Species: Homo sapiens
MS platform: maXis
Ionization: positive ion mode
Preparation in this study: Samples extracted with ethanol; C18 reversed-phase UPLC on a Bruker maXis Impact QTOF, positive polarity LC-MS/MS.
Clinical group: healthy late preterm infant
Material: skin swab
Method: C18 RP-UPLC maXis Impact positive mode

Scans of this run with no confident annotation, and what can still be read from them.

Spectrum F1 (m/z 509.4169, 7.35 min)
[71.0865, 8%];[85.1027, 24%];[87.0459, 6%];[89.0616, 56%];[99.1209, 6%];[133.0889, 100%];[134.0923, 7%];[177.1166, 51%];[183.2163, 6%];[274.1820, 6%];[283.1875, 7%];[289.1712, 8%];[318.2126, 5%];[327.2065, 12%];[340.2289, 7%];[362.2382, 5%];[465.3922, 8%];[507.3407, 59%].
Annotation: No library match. Formula: undetermined. Small ions: 89.0616 C4H9O2+, 87.0459 C4H7O2+, 85.1027 C6H13+, 71.0865 C5H11+. Possible markers: 89.0616 (polyethylene glycol unit).

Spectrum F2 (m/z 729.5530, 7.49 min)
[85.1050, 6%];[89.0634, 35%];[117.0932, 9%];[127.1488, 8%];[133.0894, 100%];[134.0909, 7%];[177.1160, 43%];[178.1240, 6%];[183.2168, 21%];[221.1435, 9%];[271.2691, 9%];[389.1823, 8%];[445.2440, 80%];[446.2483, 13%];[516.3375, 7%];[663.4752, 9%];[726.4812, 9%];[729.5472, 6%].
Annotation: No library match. Formula: undetermined. Small ions: 127.1488 C9H19+.

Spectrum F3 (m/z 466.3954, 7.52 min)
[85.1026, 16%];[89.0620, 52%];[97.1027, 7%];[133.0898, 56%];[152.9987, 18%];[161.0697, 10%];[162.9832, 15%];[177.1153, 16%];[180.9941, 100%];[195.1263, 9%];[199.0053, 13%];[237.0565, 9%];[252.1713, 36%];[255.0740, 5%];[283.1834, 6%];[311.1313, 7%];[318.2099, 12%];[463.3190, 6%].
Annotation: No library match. Formula: undetermined. Small ions: 97.1027 C7H13+, 85.1026 C6H13+.

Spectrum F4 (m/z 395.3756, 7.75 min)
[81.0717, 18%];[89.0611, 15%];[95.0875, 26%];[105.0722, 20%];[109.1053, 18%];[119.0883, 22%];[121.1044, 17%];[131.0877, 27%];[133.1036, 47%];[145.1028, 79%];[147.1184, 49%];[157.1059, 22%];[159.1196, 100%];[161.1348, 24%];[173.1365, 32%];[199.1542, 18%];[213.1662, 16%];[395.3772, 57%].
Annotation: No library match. Formula: undetermined. Small ions: 95.0875 C7H11+, 89.0611 C4H9O2+, 81.0717 C6H9+. Possible markers: 89.0611 (polyethylene glycol unit).

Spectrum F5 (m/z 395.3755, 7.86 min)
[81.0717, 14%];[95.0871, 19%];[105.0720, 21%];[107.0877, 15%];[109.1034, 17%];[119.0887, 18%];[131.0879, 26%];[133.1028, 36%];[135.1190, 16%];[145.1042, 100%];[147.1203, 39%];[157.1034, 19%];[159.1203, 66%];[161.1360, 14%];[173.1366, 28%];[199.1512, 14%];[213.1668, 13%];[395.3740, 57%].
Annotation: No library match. Formula: undetermined. Small ions: 135.1190 C10H15+, 95.0871 C7H11+, 81.0717 C6H9+.

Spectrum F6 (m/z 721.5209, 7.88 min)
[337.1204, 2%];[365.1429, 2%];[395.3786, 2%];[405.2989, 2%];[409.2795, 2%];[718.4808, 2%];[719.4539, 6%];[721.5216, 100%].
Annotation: Tentative composition C40H74NaO9+. Another ion of the same compound would help confirm this.

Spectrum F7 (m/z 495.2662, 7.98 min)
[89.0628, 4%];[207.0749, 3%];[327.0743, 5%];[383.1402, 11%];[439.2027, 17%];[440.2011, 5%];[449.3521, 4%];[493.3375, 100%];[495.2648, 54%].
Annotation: Ion formula C30H40O4P+; adduct and structure open. This scan alone may not settle the call.

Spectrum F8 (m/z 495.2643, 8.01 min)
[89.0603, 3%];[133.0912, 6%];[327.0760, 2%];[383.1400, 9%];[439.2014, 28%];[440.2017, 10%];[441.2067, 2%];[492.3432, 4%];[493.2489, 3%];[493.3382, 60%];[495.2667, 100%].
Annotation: Ion formula C30H40O4P+; adduct and structure open. This scan alone may not settle the call.

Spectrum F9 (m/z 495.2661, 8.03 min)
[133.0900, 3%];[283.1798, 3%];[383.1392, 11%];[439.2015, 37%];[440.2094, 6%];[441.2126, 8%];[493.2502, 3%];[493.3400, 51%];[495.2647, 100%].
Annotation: Ion formula C30H40O4P+; adduct and structure open. This scan alone may not settle the call.

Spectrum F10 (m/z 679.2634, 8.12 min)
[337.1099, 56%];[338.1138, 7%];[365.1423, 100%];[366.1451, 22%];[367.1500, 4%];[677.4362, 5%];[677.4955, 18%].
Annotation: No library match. Formula candidates: C33H43O15+ (score 0.16, explains 83%).

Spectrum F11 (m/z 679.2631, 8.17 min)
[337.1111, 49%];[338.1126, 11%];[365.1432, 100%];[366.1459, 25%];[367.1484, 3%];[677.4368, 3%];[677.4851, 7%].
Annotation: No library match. Formula candidates: C33H43O15+ (score 0.24, explains 85%).

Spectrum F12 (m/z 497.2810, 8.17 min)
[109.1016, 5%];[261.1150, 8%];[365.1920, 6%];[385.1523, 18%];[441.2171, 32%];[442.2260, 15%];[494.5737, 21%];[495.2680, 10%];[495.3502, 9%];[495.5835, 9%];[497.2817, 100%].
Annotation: [M+Na]+ of C28H43O4P; best candidate, uncertain: bis(2,4-ditert-butylphenyl) hydrogen phosphate, CC(C)(C)c1ccc(OP(=O)(O)Oc2ccc(C(C)(C)C)cc2C(C)(C)C)c(C(C)(C)C)c1. Class: Organic phosphoric acids and derivatives. Another ion of the same compound would help confirm this. Estimated probability 0.54.

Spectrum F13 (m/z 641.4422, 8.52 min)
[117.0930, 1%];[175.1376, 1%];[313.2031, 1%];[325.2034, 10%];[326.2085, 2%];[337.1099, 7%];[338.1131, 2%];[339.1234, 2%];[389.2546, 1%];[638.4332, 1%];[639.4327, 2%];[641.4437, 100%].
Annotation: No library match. Formula candidates: C39H61O7+ (score 0.26, explains 87%). Small ions: 117.0930 C6H13O2+.

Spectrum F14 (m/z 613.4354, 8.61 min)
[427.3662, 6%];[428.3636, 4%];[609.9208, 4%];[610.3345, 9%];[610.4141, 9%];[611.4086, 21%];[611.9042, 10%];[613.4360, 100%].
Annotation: Tentative composition C32H62NaO9+. Another ion of the same compound would help confirm this.

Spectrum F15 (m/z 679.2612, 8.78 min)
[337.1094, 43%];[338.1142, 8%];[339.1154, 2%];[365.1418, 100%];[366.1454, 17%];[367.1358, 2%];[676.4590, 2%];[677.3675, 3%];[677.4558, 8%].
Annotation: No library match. Formula candidates: C33H43O15+ (score 0.41, explains 77%).
